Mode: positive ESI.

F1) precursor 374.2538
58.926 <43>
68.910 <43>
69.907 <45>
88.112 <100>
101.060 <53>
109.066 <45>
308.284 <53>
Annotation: Best ion formula, uncertain: C19H36NO6+. This scan alone may not settle the call. The spectrum may be mixed. tR 3.1 min. CE 30.

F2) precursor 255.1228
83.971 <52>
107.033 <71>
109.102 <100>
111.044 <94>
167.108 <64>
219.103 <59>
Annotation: Best ion formula, uncertain: C13H19O5+. This ion alone may not settle the call. Confidence 0.88. The spectrum may be mixed. tR 3.1 min. CE 30.
Peaks:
107.033 C3H7O4+
109.102 C8H13+
111.044 C6H7O2+

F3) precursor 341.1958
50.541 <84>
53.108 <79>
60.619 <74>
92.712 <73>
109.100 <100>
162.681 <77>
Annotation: Best ion formula, uncertain: C18H29O6+. This scan alone may not settle the call. The spectrum may be mixed. tR 3.1 min. CE 30.

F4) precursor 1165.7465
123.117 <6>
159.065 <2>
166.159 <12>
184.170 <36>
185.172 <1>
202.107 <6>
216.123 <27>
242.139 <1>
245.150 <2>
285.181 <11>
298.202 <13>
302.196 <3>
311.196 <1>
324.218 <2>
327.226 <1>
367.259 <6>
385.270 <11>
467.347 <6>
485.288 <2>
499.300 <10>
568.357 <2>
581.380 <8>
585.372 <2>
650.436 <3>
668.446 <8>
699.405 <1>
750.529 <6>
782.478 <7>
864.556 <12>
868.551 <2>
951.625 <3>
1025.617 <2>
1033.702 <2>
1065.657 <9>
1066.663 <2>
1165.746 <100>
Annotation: Small ions: 166.159 C11H20N+, 123.117 C9H15+. tR 3.1 min. CE 30.

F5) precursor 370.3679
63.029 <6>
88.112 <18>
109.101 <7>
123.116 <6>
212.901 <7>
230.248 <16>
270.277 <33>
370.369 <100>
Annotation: Best ion formula, uncertain: C23H48NO2+. Confidence 0.83. tR 3.1 min. CE 30.
Chance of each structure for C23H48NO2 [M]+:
CC1(C)CC(O)CC(C)(C)[N+]1(C)CCCCCCCCCCCCCO: 13%
something else: 87%
Peaks:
88.112 C5H14N+
109.101 C8H13+
123.116 C9H15+
230.248 C14H32NO+
370.369 C23H48NO2+ (precursor)

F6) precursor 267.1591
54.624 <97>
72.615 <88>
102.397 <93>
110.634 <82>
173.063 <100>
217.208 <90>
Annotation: Ion formula C15H23O4+; adduct and structure open. This scan alone may not settle the call. Some main peaks are unassigned, so the spectrum may be mixed. The spectrum may be mixed. tR 3.1 min. CE 30.

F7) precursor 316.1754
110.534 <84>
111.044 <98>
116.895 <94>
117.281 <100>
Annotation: Ion formula C15H26NO6+; adduct and structure open. This scan alone may not settle the call. Some main peaks are unassigned, so the spectrum may be mixed. The spectrum may be mixed. tR 3.1 min. CE 30.

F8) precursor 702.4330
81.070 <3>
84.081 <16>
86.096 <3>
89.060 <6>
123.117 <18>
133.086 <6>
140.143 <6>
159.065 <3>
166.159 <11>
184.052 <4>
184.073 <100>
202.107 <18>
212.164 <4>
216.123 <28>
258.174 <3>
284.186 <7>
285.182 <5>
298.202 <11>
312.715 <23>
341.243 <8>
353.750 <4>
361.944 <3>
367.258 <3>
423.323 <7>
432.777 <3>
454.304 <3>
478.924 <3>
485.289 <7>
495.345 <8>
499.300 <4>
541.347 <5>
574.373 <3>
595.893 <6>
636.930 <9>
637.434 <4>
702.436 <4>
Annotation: Best ion formula, uncertain: C36H65NO10P+. Confidence 0.55. The spectrum may be mixed. tR 3.1 min. CE 30.
Peaks:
84.081 C5H10N+
123.117 C9H15+
140.143 C9H18N+
166.159 C11H20N+
184.073 C5H15NO4P+
202.107 C9H16NO4+
212.164 C12H22NO2+
216.123 C10H18NO4+
285.182 C12H30O5P+
298.202 C16H28NO4+
423.323 C22H48O5P+
702.436 C36H65NO10P+ (precursor)

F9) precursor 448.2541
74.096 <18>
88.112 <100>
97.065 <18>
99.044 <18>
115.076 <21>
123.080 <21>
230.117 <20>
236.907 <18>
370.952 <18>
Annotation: Small ions: 123.080 C8H11O+, 99.044 C5H7O2+, 97.065 C6H9O+, 88.112 C5H14N+, 74.096 C4H12N+. The spectrum may be mixed. tR 3.1 min. CE 30.

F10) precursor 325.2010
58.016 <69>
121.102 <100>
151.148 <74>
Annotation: Ion formula C18H29O5+; adduct and structure open. This scan alone may not settle the call. Confidence 0.95. The spectrum may be mixed. tR 3.1 min. CE 30.
Peaks:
121.102 C9H13+
151.148 C11H19+

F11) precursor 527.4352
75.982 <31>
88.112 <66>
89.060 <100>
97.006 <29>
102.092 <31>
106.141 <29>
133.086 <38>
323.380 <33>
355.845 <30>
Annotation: Ion formula C27H60NO8+; adduct and structure open. The selected precursor is its M+1 isotope peak. Confidence 0.91. tR 3.1 min. CE 30.

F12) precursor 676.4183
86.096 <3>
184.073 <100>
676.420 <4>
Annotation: Probably PC 26:3;O2, C34H62NO10P, as [M+H]+. Confidence 0.87. tR 3.1 min. CE 30.
Peaks:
184.073 C5H15NO4P+
676.420 C34H63NO10P+ (precursor)

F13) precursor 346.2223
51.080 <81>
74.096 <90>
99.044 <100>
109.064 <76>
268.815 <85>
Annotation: Best ion formula, uncertain: C17H32NO6+. Confidence 0.86. tR 3.1 min. CE 30.
Peaks:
74.096 C4H12N+
99.044 C5H7O2+
109.064 C7H9O+

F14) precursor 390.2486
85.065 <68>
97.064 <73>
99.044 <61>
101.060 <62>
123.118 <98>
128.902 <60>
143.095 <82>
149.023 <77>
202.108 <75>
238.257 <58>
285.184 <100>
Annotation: Best ion formula, uncertain: C19H36NO7+. This scan alone may not settle the call. Confidence 0.73. The spectrum may be mixed. tR 3.1 min. CE 30.
Peaks:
85.065 C5H9O+
97.064 C6H9O+
99.044 C5H7O2+
101.060 C5H9O2+
149.023 C8H5O3+
202.108 C9H16NO4+

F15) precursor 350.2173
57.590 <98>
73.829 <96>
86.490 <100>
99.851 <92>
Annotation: Best ion formula, uncertain: C16H32NO7+. This scan alone may not settle the call. Some main peaks are unassigned, so the spectrum may be mixed. tR 3.1 min. CE 30.

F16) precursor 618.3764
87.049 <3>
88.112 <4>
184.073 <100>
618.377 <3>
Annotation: Best ion formula, uncertain: C31H57NO9P+. This ion alone may not settle the call. Confidence 0.85. tR 3.1 min. CE 30.
Peaks:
88.112 C5H14N+
184.073 C5H15NO4P+
618.377 C31H57NO9P+ (precursor)

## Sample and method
MS platform: Thermo Orbitrap ID-X Tribrid
Method: positive mode lipidomics, C18
Run type: pooled QC
Run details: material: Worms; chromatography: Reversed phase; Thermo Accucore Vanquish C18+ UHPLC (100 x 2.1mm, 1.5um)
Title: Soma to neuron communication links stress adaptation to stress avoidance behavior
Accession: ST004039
